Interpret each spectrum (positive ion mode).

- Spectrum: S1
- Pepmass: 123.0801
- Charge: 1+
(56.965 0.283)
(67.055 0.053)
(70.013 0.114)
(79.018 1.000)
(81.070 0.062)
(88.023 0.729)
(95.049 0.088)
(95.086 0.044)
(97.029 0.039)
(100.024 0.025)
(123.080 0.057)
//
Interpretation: Likely formula C8H10O ([M+H]+, ion C8H11O+). Much of the strong signal is not assigned to this ion. It comes off at 34 s.

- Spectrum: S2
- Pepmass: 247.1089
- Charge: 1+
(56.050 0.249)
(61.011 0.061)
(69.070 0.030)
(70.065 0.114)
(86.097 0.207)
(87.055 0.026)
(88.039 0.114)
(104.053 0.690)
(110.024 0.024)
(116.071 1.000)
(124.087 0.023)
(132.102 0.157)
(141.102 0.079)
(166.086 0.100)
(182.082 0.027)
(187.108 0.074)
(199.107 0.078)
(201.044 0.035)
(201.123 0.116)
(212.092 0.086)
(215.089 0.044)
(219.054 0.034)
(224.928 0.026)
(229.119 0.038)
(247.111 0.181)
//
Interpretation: [M+H]+ of C10H18N2O3S; probably Methionylproline, CSCCC(N)C(=O)N1CCCC1C(=O)O or a near isomer. It comes off at 38 s.
Chance of each structure for C10H18N2O3S [M+H]+: Methionylproline, CSCCC(N)C(=O)N1CCCC1C(=O)O, p=74% | none of these, p=26%
Peaks: 56.050: C3H6N+ | 61.011: C2H5S+ | 70.065: C4H8N+ | 86.097: C5H12N+ | 88.039: C3H6NO2+ | 104.053: C4H10NS+ | 116.071: C5H10NO2+ | 132.102: C6H14NO2+ | 141.102: C7H13N2O+ | 166.086: C9H12NO2+ (loss of CH7NOS) | 187.108: C8H15N2O3+ (loss of C2H4S) | 199.107: C9H15N2O3+ (loss of CH4S) | 201.123: C9H17N2O3+ (loss of CH2S) | 247.111: precursor

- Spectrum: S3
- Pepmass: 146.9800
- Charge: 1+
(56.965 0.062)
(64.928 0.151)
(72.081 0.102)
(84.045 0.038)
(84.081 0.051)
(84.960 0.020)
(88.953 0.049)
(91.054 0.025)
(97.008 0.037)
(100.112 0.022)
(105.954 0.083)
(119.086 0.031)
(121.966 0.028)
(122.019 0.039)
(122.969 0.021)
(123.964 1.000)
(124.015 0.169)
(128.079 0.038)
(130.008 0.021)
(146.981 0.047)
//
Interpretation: No confident match or formula. It comes off at 41 s.

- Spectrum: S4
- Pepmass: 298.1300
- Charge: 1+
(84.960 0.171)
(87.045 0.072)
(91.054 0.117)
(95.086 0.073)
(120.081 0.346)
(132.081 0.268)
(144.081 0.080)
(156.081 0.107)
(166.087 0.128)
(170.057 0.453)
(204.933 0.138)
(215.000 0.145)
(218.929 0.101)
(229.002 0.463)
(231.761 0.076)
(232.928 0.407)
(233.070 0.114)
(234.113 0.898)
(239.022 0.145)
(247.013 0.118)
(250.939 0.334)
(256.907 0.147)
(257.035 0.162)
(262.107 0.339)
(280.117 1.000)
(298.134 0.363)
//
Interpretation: Tentative composition C14H20NO6+. This scan alone may not settle the call. It comes off at 45 s.
Chance of each structure for C14H19NO6 [M+H]+: O=C(O)C(Cc1ccccc1)NCC1(O)OCC(O)C1O, p=15% | O=C(O)C(Cc1ccccc1)NCC(=O)C(O)C(O)CO, p=12% | none of these, p=73%
Peaks: 87.045: C4H7O2+ | 91.054: C7H7+ | 95.086: C7H11+ | 120.081: C8H10N+ | 132.081: C9H10N+ | 144.081: C10H10N+ | 156.081: C11H10N+ | 166.087: C9H12NO2+ | 170.057: C8H10O4+• | 234.113: C13H16NO3+ (loss of CH2O2 + H2O) | 262.107: C14H16NO4+ (loss of 2 H2O) | 280.117: C14H18NO5+ (loss of H2O)

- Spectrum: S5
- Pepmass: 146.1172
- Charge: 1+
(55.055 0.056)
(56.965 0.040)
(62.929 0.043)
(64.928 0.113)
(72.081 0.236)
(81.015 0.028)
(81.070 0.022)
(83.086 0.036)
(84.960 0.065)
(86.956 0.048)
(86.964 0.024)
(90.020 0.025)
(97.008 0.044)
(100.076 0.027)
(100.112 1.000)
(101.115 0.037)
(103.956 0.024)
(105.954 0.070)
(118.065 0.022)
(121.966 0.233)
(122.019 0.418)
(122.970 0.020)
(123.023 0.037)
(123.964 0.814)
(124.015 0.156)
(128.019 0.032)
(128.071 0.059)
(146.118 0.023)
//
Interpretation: The ion is C7H16NO2+. Much of the strong signal is not assigned to this ion. It comes off at 50 s.

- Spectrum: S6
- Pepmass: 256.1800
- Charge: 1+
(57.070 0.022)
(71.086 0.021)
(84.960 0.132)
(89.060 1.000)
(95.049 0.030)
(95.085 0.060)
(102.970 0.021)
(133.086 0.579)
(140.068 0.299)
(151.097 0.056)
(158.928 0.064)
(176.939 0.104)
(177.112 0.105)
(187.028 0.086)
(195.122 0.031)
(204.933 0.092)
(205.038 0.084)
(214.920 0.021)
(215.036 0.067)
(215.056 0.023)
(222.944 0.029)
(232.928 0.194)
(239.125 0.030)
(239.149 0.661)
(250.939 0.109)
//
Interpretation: By mass alone: 95.085 C7H11+. It comes off at 56 s.

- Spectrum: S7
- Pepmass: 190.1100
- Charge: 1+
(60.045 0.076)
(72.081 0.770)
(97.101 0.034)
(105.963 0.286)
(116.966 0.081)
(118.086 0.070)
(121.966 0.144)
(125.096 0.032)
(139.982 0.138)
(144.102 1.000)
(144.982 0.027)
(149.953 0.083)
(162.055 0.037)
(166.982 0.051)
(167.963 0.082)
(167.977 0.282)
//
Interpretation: By mass alone: 72.081 C4H10N+. It comes off at 96 s.

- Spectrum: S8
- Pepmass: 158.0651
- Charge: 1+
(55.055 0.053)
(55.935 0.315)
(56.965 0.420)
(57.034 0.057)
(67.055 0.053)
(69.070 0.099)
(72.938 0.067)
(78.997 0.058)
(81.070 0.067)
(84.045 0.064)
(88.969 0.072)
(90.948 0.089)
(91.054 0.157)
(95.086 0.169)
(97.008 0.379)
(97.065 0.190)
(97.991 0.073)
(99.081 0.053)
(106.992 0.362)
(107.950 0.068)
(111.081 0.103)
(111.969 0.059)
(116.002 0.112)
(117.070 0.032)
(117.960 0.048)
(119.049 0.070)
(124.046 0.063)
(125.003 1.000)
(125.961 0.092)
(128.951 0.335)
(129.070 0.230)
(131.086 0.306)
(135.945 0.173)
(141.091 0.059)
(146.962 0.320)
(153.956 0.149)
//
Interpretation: By mass alone: 111.081 C7H11O+, 95.086 C7H11+, 84.045 C4H6NO+, 81.070 C6H9+, 69.070 C5H9+, 67.055 C5H7+, 57.034 C3H5O+, 55.055 C4H7+. It comes off at 152 s.

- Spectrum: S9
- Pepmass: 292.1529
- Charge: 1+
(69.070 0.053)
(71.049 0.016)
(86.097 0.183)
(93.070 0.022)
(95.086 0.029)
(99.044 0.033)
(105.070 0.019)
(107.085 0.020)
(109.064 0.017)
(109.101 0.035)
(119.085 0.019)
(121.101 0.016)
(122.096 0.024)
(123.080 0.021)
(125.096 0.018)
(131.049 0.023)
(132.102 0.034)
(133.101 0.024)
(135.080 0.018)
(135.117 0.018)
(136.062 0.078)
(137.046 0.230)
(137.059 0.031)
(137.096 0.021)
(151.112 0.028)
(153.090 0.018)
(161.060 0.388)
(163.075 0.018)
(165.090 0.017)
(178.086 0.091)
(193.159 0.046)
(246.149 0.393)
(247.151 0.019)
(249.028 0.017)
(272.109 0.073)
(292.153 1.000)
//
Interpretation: Losses from the precursor: CH2O2 to 246.149. By mass alone: 133.101 C10H13+, 122.096 C8H12N+, 109.101 C8H13+, 107.085 C8H11+, 99.044 C5H7O2+, 95.086 C7H11+, 93.070 C7H9+, 86.097 C5H12N+, 69.070 C5H9+. It comes off at 157 s.

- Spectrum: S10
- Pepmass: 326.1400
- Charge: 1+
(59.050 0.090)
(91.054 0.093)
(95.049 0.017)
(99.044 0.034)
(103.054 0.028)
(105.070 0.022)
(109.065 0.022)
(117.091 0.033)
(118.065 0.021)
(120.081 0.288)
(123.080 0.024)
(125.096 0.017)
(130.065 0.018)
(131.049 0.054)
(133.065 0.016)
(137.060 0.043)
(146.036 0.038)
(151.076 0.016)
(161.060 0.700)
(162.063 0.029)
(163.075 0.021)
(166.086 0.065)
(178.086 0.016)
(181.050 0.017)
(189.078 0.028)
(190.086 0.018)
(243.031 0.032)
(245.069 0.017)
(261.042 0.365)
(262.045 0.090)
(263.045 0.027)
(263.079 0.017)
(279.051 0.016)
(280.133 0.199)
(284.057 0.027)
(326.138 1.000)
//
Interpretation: Likely formula C19H19NO4 ([M+H]+, ion C19H20NO4+). It comes off at 166 s.
Peaks: 59.050: C3H7O+ | 91.054: C7H7+ | 99.044: C5H7O2+ | 117.091: C6H13O2+ | 120.081: C8H10N+ | 131.049: C9H7O+ | 137.060: C8H9O2+ | 161.060: C10H9O2+ | 166.086: C9H12NO2+ | 280.133: C18H18NO2+ (loss of CH2O2) | 326.138: precursor

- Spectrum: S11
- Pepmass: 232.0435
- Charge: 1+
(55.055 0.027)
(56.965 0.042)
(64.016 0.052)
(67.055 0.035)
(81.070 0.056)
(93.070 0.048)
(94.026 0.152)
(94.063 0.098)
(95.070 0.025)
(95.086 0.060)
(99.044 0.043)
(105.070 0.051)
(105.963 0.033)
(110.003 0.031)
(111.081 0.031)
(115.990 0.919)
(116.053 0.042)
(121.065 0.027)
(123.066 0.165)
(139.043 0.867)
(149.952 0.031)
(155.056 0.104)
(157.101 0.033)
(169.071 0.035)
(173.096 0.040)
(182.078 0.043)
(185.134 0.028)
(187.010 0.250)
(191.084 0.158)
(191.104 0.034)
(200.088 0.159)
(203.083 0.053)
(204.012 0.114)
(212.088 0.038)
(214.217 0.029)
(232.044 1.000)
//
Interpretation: Losses from the precursor: C2H4 to 204.012. By mass alone: 105.070 C8H9+. It comes off at 200 s.

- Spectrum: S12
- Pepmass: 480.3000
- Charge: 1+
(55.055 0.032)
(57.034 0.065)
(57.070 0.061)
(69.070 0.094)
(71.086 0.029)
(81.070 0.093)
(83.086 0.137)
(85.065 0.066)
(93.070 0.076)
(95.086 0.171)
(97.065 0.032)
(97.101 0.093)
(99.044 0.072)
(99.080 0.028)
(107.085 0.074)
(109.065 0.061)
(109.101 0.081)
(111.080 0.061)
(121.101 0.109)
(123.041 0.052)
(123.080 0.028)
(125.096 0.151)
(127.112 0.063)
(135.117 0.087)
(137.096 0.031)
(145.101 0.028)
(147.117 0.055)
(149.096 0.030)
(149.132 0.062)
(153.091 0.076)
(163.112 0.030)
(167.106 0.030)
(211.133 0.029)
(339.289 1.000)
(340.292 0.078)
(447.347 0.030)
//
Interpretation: By mass alone: 149.132 C11H17+, 147.117 C11H15+, 135.117 C10H15+, 109.101 C8H13+, 107.085 C8H11+, 97.101 C7H13+, 95.086 C7H11+, 93.070 C7H9+, 85.065 C5H9O+, 83.086 C6H11+, 81.070 C6H9+, 69.070 C5H9+, 57.070 C4H9+, 57.034 C3H5O+. It comes off at 259 s.

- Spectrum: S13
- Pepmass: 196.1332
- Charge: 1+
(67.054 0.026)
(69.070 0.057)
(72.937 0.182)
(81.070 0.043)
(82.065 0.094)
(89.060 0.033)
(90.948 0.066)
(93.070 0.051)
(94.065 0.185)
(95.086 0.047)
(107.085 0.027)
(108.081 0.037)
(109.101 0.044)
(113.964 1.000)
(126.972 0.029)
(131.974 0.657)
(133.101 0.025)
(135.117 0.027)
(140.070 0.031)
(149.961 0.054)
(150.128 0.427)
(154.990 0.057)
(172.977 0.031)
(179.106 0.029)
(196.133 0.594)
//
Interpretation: The ion is C11H18NO2+. Much of the strong signal is not assigned to this ion. It comes off at 262 s.

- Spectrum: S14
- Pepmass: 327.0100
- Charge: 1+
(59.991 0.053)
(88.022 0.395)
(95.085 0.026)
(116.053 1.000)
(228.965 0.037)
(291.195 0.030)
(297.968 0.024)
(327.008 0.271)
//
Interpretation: Ranked ion formulas (unconfirmed): C12H11N2O5S2+ (score 0.70, explains 83%). The first would be C12H10N2O5S2 as [M+H]+. If C12H11N2O5S2+: peaks explained: 88.022 C3H6NS+, 59.991 CH2NS+. It comes off at 297 s.

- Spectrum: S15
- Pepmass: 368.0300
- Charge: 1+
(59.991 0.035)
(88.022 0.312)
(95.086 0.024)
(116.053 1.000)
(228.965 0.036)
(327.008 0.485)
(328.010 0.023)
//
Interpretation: No annotation. It comes off at 298 s.

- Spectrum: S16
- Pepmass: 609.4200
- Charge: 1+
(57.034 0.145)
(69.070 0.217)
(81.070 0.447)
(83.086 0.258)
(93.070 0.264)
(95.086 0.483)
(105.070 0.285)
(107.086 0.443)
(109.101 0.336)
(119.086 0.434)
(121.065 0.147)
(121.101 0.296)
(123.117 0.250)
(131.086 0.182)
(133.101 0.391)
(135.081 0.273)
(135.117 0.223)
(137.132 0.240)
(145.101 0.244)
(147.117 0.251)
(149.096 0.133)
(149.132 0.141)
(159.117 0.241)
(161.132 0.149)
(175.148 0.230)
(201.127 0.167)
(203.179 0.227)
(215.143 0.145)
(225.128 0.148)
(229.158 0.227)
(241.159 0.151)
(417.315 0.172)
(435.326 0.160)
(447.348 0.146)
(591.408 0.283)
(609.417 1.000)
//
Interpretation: Tentative composition C31H61O11+. This ion alone may not settle the call. It comes off at 324 s.
Peaks: 57.034: C3H5O+ | 69.070: C5H9+ | 81.070: C6H9+ | 83.086: C6H11+ | 93.070: C7H9+ | 95.086: C7H11+ | 105.070: C8H9+ | 107.086: C8H11+ | 109.101: C8H13+ | 119.086: C9H11+ | 121.065: C8H9O+ | 123.117: C9H15+ | 131.086: C10H11+ | 133.101: C10H13+ | 135.081: C9H11O+ | 135.117: C10H15+ | 137.132: C10H17+ | 145.101: C11H13+ | 147.117: C11H15+ | 149.096: C10H13O+ | 149.132: C11H17+ | 159.117: C12H15+ | 161.132: C12H17+ | 175.148: C13H19+ | 201.127: C14H17O+ | 203.179: C15H23+ | 215.143: C15H19O+ | 225.128: C16H17O+ | 229.158: C16H21O+ | 241.159: C17H21O+ | 447.348: C28H47O4+ | 591.408: C31H59O10+ (loss of H2O) | 609.417: precursor

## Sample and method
Species: Homo sapiens
Acquired on: Q Exactive
Preparation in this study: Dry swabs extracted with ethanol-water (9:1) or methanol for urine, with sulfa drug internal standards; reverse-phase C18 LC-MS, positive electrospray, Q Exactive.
Run details: clinical group: healthy; extract: ethanol-water (9:1); method: C18 positive ESI, Q Exactive; material: vagina
Data set: Amerindians UrbanizationGradient
Tags: feces, urine, skin, urban
